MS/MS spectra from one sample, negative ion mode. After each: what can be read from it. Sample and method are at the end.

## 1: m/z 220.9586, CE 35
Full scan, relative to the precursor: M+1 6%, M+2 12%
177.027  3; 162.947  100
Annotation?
Ion formula C8H5Cl2O3-; adduct and structure open. The selected precursor is its M+2 isotope peak. tR 2674 s.

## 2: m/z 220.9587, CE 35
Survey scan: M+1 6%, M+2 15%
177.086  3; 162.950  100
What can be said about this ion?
Ion formula C8H5Cl2O3-; adduct and structure open. The selected precursor is its M+2 isotope peak. tR 2671 s.

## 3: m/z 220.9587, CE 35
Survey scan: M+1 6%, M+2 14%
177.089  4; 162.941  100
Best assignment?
Best ion formula, uncertain: C8H5Cl2O3-. The selected precursor is its M+2 isotope peak. tR 2672 s.

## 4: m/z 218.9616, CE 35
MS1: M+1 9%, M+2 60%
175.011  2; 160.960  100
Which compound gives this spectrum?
Ion formula C8H5Cl2O3-; adduct and structure open. Much of the strong signal is not assigned to this ion. tR 2687 s.

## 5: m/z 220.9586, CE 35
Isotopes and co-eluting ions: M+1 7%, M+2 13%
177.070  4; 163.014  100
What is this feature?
Best ion formula, uncertain: C8H5Cl2O3-. The selected precursor is its M+2 isotope peak. tR 2681 s.

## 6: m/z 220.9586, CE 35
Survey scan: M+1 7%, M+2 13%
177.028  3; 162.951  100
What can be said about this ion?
Ion formula C8H5Cl2O3-; adduct and structure open. The selected precursor is its M+2 isotope peak. tR 2664 s.

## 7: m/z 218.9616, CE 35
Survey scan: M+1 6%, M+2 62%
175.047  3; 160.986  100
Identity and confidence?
Best ion formula, uncertain: C8H5Cl2O3-. This scan alone may not settle the call. Much of the strong signal is not assigned to this ion. tR 2680 s.

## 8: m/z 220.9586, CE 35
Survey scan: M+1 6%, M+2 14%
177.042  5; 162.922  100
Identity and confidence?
Best ion formula, uncertain: C8H5Cl2O3-. The selected precursor is its M+2 isotope peak. tR 2685 s.

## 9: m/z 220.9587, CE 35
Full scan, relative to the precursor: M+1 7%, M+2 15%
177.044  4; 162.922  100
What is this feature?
Best ion formula, uncertain: C8H5Cl2O3-. The selected precursor is its M+2 isotope peak. tR 2688 s.

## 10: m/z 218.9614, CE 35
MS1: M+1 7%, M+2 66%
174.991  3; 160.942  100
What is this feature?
Best ion formula, uncertain: C8H5Cl2O3-. This scan alone may not settle the call. Much of the strong signal is not assigned to this ion. tR 2668 s.

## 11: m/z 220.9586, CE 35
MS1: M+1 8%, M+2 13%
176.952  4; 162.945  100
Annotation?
Best ion formula, uncertain: C8H5Cl2O3-. The selected precursor is its M+2 isotope peak. tR 2678 s.

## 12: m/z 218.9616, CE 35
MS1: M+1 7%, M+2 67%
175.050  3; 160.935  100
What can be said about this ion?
Best ion formula, uncertain: C8H5Cl2O3-. Much of the strong signal is not assigned to this ion. tR 2685 s.

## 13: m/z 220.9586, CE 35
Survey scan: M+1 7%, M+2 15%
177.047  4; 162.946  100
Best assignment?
Ion formula C8H5Cl2O3-; adduct and structure open. The selected precursor is its M+2 isotope peak. tR 2665 s.

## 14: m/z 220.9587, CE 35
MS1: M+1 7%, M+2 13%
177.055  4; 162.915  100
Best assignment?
Ion formula C8H5Cl2O3-; adduct and structure open. The selected precursor is its M+2 isotope peak. tR 2687 s.

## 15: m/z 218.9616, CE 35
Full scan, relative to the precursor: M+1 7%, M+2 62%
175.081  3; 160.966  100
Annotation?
Best ion formula, uncertain: C8H5Cl2O3-. Much of the strong signal is not assigned to this ion. tR 2664 s.

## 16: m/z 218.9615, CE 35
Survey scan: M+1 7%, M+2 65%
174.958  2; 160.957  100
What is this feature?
Tentatively 2,4-Dichlorophenoxyacetic acid, O=C(O)COc1ccc(Cl)cc1Cl (C8H6Cl2O3, [M-H]-). (p = 0.55). tR 2684 s.
Peak assignments: m/z 160.957 C6H3Cl2O- (C2H2O2 lost)
Candidates for C8H6Cl2O3 [M-H]-, with the chance of each: 2,4-Dichlorophenoxyacetic acid, O=C(O)COc1ccc(Cl)cc1Cl, p=55%; not listed, p=45%

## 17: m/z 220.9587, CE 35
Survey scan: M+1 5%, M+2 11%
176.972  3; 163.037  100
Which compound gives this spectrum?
Ion formula C8H5Cl2O3-; adduct and structure open. The selected precursor is its M+2 isotope peak. tR 2690 s.

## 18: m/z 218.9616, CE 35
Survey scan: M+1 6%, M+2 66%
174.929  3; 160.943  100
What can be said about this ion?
Ion formula C8H5Cl2O3-; adduct and structure open. This scan alone may not settle the call. Much of the strong signal is not assigned to this ion. tR 2673 s.

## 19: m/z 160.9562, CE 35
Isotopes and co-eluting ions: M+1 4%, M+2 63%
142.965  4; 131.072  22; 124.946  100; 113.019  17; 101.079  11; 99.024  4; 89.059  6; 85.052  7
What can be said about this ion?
Ion formula C6H3Cl2O-; adduct and structure open. May be an in-source fragment. Much of the strong signal is not assigned to this ion. tR 2677 s.

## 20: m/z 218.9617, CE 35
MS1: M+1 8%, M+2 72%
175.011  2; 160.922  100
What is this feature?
Best ion formula, uncertain: C8H5Cl2O3-. This scan alone may not settle the call. Much of the strong signal is not assigned to this ion. tR 2689 s.

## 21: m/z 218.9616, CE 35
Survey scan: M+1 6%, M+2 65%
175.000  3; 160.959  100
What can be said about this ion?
Tentatively 2,4-Dichlorophenoxyacetic acid, O=C(O)COc1ccc(Cl)cc1Cl (C8H6Cl2O3, [M-H]-). Much of the strong signal is not assigned to this ion. tR 2670 s.

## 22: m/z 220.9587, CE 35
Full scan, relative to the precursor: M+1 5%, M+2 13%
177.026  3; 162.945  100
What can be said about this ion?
Best ion formula, uncertain: C8H5Cl2O3-. The selected precursor is its M+2 isotope peak. tR 2679 s.

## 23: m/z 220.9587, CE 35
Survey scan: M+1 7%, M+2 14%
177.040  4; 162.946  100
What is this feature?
Best ion formula, uncertain: C8H5Cl2O3-. The selected precursor is its M+2 isotope peak. tR 2683 s.

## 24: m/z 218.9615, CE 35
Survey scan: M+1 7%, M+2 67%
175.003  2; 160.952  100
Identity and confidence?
Tentatively 2,4-Dichlorophenoxyacetic acid, O=C(O)COc1ccc(Cl)cc1Cl (C8H6Cl2O3, [M-H]-). Much of the strong signal is not assigned to this ion. tR 2677 s.

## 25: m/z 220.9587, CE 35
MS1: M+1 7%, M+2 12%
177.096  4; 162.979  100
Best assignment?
Best ion formula, uncertain: C8H5Cl2O3-. The selected precursor is its M+2 isotope peak. tR 2676 s.

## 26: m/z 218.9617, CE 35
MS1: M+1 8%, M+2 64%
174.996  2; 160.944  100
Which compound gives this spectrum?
Best ion formula, uncertain: C8H5Cl2O3-. This scan alone may not settle the call. Much of the strong signal is not assigned to this ion. tR 2678 s.

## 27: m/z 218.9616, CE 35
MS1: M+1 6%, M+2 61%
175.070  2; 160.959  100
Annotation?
Ion formula C8H5Cl2O3-; adduct and structure open. This scan alone may not settle the call. Much of the strong signal is not assigned to this ion. tR 2671 s.

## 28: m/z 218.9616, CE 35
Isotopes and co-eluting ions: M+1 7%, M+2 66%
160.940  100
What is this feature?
Ion formula C8H5Cl2O3-; adduct and structure open. This scan alone may not settle the call. Much of the strong signal is not assigned to this ion. tR 2675 s.

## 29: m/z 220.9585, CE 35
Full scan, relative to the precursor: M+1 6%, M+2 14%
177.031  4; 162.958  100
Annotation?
Ion formula C8H5Cl2O3-; adduct and structure open. The selected precursor is its M+2 isotope peak. tR 2669 s.

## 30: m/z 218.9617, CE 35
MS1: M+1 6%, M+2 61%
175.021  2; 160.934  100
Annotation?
Ion formula C8H5Cl2O3-; adduct and structure open. This scan alone may not settle the call. Much of the strong signal is not assigned to this ion. tR 2691 s.

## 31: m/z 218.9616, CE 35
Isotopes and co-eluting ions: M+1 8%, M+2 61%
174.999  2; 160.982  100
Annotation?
Best ion formula, uncertain: C8H5Cl2O3-. Much of the strong signal is not assigned to this ion. tR 2692 s.

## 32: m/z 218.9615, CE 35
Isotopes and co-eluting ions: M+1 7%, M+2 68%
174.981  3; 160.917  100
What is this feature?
Best ion formula, uncertain: C8H5Cl2O3-. This scan alone may not settle the call. Much of the strong signal is not assigned to this ion. tR 2666 s.

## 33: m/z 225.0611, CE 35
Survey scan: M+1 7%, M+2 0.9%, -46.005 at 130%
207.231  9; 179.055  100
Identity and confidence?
Best ion formula, uncertain: C7H13O8-. (p = 0.89). tR 2692 s.
Peak assignments: m/z 179.055 C6H11O6- (CH2O2 lost)

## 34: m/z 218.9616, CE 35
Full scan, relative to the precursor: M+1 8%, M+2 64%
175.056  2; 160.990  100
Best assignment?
Best ion formula, uncertain: C8H5Cl2O3-. This scan alone may not settle the call. Much of the strong signal is not assigned to this ion. tR 2682 s.

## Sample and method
Listed for the study as a whole: Jatropha curcas, blank sample
MS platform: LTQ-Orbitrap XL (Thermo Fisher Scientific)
This injection: dev stage: stage 3; organism: Jatropha curcas; tissue: fruit
Study: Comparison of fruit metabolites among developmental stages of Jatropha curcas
